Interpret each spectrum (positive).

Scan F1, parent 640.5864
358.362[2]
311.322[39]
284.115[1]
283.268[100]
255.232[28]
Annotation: Ion formula probably C39H78NO5+. Much of the strong signal is not assigned to this ion. Eluted at 1291 s.

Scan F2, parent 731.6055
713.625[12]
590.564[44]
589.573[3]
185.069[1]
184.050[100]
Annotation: Ion formula probably C41H84N2O6P+. Eluted at 1224 s.
Assigned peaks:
590.564 C35H77NO3P+

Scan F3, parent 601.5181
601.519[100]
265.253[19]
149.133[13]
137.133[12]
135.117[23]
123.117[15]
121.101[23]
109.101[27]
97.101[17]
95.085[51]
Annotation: C39H69O4+; most likely C39H70O5 as [M+H-H2O]+. No structure assigned. Eluted at 1173 s.
Assigned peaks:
95.085 C7H11+
97.101 C7H13+
109.101 C8H13+
121.101 C9H13+
123.117 C9H15+
135.117 C10H15+
137.133 C10H17+
149.133 C11H17+
265.253 C18H33O+
601.519 C39H69O4+ (precursor)

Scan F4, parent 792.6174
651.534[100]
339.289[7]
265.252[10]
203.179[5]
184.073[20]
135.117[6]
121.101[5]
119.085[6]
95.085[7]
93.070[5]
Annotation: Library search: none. No confident formula. Low-mass fragments fit 135.117 C10H15+, 121.101 C9H13+, 119.085 C9H11+, 95.085 C7H11+. Eluted at 1206 s.

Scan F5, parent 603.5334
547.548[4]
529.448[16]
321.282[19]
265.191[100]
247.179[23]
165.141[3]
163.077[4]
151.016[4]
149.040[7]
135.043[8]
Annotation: Ion formula probably C39H71O4+. Eluted at 1257 s.

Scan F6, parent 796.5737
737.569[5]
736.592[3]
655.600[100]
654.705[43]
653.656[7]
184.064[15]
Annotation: Ion formula probably C45H81NO8P+. What was isolated is the M+2 isotope of that ion. Eluted at 1297 s.

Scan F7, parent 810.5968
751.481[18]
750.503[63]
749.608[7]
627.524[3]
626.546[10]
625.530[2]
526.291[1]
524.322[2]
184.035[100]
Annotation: Ion formula probably C46H85NO8P+. A better scan would help confirm this. Eluted at 1230 s.

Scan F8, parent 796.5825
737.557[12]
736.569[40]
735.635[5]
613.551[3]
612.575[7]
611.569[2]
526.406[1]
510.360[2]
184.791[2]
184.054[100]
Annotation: Ion formula probably C45H83NO8P+. A better scan would help confirm this. Much of the strong signal is not assigned to this ion. Eluted at 1176 s.

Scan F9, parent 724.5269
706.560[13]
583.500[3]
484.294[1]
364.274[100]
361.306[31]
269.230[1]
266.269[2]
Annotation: The ion is C41H75NO7P+. Class: Glycerophospholipids. A better scan would help confirm this. Eluted at 1203 s.

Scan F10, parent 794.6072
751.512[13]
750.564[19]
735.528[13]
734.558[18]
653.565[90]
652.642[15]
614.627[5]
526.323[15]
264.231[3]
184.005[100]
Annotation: Ion formula probably C46H85NO7P+. A better scan would help confirm this. Much of the strong signal is not assigned to this ion. Eluted at 1285 s.

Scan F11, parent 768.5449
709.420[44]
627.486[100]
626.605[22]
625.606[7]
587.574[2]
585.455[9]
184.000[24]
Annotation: Ion formula probably C41H80NNaO8P+. A better scan would help confirm this. Eluted at 1188 s.
Assigned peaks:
626.605 C39H80NO4+

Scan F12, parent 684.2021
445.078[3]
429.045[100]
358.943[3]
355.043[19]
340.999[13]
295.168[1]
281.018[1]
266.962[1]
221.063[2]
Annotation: Likely siloxane background ion. A better scan would help confirm this. Eluted at 1295 s.

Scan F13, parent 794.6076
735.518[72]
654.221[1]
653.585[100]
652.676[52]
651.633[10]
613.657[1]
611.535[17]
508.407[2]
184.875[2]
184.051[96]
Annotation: Ion formula probably C46H85NO7P+. Class: Glycerophospholipids. A better scan would help confirm this. Eluted at 1198 s.
Assigned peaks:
184.051 C12H8O2+•
653.585 C44H77O3+

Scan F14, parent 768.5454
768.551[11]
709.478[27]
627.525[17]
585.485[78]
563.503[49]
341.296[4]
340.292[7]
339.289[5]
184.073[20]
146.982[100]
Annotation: Ion formula probably C41H80NNaO8P+. Class: Glycerophospholipids. A better scan would help confirm this. Eluted at 1164 s.
Assigned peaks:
146.982 C2H5NaO4P+
339.289 C21H39O3+
709.478 C38H71NaO8P+
768.551 C41H80NNaO8P+ (precursor)

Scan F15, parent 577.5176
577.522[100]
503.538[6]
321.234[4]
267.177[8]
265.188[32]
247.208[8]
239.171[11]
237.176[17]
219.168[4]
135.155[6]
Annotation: The ion is C37H69O4+. A better scan would help confirm this. Eluted at 1253 s.

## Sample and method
Source: Homo sapiens
Mass spectrometer: LTQ Orbitrap Velos
Strain: Huh7 cell line
Material: cultured cells (lipid extract)
Treatment: mock infection
Time: 48 h post infection
Method: positive ion mode lipidomics, LC-MS/MS
Project: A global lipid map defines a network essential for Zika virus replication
Tags: lipidomics, Zika virus
